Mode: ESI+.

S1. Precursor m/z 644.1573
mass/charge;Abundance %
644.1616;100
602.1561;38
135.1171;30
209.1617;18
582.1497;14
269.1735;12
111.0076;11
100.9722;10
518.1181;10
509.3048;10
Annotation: Small ions: 135.1171 C10H15+, 111.0076 C5H3O3+. No formula scored well. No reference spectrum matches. RT 4.3 min.

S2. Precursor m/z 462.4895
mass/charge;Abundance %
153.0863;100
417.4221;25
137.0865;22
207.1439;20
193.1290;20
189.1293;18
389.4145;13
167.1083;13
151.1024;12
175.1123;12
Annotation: No formula scored well. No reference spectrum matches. RT 9.0 min.

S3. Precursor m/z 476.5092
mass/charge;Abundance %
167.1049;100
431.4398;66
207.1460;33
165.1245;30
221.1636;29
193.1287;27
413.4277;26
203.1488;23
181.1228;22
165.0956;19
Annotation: No formula scored well. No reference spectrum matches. RT 9.1 min.

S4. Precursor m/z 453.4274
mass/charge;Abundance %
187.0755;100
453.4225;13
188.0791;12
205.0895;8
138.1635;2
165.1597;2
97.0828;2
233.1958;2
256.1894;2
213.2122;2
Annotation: Tentative formulas, best first: C29H57O3+ 0.09. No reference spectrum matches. RT 9.2 min.

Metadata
Mass spectrometer: maXis
Study design: Deconstruction of a lab-maintained Atta texana fungus garden into maple leaves, garden layers (top to bottom) and trash sections to map molecular changes as plant substrate is predigested. Extracts were profiled by LC-MS/MS.
Method: maXis Q-TOF, C18, positive ESI
Run type: blank
Project: 3DAtta texana fungus garden
